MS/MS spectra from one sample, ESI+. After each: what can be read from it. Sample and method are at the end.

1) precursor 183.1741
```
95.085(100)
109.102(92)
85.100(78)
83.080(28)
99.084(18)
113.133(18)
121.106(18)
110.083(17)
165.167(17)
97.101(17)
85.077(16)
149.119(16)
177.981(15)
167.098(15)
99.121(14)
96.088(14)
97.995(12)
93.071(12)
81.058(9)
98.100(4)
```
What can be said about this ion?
Likely formula C12H22O ([M+H]+, ion C12H23O+). A better scan would help confirm this. tR 6.3 min.
Possible structures for C12H22O [M+H]+ (probability): Geosmin, CC1CCCC2(C)CCCCC12O: 20% | 11-methylspiro[5.5]undecan-5-ol, CC1CCCCC12CCCCC2O: 4% | 4,8-dimethyl-1,2,3,4,4a,5,6,7,8,8a-decahydronaphthalen-2-ol, CC1CC(O)CC2C(C)CCCC12: 3% | other: 73%

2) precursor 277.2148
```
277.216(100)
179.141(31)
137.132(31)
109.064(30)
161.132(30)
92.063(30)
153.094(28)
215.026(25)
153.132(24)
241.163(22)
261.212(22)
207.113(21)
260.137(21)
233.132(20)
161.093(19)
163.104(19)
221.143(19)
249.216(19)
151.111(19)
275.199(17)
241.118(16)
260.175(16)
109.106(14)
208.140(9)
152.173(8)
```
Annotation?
The ion is C18H29O2+. A better scan would help confirm this. tR 6.1 min.

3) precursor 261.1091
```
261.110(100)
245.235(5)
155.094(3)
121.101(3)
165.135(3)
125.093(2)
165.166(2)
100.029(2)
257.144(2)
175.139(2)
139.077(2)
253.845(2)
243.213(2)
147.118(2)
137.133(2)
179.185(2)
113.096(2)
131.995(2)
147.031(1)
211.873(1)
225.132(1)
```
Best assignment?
The ion is C13H18NaO4+. This ion alone may not settle the call. tR 6.2 min.

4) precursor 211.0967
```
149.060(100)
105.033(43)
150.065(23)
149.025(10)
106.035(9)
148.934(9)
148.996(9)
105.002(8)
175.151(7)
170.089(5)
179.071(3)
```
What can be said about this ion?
Likely 2-(2-Hydroxyethoxy)ethyl benzoate, O=C(OCCOCCO)c1ccccc1 (C11H14O4, [M+H]+). A better scan would help confirm this. tR 6.4 min.
Possible structures for C11H14O4 [M+H]+ (probability): 2-(2-Hydroxyethoxy)ethyl benzoate, O=C(OCCOCCO)c1ccccc1: 76% | other: 24%

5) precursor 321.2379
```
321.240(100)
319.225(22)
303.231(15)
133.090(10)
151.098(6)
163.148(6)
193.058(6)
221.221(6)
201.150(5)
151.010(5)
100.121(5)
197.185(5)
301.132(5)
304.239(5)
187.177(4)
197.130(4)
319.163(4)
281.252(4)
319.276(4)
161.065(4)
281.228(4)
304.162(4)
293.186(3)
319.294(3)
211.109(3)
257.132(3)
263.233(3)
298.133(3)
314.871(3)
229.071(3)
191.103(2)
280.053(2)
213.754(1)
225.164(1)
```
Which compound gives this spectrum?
Ion formula probably C20H33O3+. A better scan would help confirm this. tR 6.2 min.

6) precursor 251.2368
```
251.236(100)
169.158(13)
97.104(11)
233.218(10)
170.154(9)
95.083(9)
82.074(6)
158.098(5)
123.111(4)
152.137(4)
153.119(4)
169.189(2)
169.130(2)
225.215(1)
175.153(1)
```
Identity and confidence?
Ion formula probably C17H31O+. A better scan would help confirm this. tR 6.4 min.

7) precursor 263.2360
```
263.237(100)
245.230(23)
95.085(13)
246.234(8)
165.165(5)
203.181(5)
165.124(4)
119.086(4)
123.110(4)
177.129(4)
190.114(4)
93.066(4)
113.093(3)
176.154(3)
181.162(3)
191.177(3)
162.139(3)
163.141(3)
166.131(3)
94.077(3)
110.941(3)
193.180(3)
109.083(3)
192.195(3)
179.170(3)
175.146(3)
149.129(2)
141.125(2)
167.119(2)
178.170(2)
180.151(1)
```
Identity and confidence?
Ion formula probably C18H31O+. tR 6.2 min.

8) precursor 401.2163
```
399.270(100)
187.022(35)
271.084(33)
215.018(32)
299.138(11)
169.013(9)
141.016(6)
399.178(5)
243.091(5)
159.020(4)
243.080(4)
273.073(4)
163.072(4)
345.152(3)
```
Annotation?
The ion is C20H33O8+. A better scan would help confirm this. tR 6.3 min.

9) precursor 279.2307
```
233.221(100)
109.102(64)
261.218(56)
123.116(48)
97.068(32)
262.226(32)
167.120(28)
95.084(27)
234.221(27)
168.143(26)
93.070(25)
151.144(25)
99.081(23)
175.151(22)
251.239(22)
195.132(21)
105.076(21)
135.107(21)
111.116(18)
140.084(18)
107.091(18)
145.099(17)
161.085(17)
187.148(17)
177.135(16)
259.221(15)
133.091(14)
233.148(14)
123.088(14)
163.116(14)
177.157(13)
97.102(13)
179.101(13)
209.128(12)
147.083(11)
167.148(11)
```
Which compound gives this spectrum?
By mass alone: 111.116 C8H15+, 109.102 C8H13+, 93.070 C7H9+. tR 6.5 min.

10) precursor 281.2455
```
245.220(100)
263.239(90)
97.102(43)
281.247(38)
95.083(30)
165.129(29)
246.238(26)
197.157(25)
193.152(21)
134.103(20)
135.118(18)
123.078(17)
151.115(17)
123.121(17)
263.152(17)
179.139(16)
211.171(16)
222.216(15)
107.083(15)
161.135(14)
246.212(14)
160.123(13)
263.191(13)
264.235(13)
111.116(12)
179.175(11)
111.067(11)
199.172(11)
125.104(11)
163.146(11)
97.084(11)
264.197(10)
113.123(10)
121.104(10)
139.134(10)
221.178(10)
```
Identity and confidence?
Ion formula probably C18H33O2+. tR 6.1 min.

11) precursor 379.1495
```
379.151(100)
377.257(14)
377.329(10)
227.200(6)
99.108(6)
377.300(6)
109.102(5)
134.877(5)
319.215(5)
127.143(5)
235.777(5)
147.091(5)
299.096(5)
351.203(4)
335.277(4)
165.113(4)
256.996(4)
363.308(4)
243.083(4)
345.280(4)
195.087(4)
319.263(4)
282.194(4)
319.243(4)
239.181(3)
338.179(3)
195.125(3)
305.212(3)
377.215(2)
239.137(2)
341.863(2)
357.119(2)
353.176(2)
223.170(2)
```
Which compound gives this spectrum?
Ion formula probably C21H24NaO5+. This ion alone may not settle the call. tR 6.4 min.

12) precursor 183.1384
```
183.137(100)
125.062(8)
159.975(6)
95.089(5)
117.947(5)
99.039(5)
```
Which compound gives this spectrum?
Ion formula probably C11H19O2+. A better scan would help confirm this. tR 6.4 min.

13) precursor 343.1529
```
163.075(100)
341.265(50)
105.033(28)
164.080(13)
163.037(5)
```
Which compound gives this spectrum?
Tentatively Di(propylene glycol) dibenzoate, CC(COCC(C)OC(=O)c1ccccc1)OC(=O)c1ccccc1 (C20H22O5, [M+H]+). A better scan would help confirm this. tR 6.4 min.
Possible structures for C20H22O5 [M+H]+ (probability): Di(propylene glycol) dibenzoate, CC(COCC(C)OC(=O)c1ccccc1)OC(=O)c1ccccc1: 59% | 2-(2-benzoyloxypropoxy)propyl benzoate, CC(COC(=O)c1ccccc1)OCC(C)OC(=O)c1ccccc1: 5% | other: 36%

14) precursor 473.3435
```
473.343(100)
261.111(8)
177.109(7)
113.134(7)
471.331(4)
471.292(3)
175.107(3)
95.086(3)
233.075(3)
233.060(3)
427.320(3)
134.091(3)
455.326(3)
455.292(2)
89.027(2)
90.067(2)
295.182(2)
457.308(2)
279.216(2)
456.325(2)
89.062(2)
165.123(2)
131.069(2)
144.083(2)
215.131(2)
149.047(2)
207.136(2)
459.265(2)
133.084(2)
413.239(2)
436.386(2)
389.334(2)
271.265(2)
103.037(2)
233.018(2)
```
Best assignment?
Ion formula probably C26H49O7+. A better scan would help confirm this. tR 6.4 min.

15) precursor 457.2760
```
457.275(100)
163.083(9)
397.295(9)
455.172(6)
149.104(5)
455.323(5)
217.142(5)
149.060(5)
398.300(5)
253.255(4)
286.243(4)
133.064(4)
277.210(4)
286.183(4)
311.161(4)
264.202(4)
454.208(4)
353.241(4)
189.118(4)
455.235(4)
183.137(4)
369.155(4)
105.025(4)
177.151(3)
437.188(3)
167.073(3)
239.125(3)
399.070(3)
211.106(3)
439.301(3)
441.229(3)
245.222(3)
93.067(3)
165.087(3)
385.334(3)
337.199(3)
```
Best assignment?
Ion formula probably C22H42NaO8+. This ion alone may not settle the call. tR 6.0 min.

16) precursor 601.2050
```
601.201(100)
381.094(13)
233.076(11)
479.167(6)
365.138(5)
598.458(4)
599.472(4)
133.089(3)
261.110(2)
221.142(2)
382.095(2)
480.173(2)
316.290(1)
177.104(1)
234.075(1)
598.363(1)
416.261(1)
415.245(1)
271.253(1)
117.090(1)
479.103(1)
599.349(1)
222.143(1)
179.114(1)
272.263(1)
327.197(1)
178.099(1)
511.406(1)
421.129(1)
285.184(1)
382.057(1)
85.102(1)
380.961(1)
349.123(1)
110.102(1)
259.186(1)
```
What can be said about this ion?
Ion formula probably C32H34NaO10+. This ion alone may not settle the call. tR 6.5 min.

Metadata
Organism or sample type: Homo sapiens
Instrument: maXis
Study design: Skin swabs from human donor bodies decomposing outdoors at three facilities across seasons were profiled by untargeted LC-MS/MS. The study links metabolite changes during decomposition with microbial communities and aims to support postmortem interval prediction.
Treatment: decomposition of donor body outdoors
Material: skin swab
Clinical group: deceased
Extract: 80% methanol
Method: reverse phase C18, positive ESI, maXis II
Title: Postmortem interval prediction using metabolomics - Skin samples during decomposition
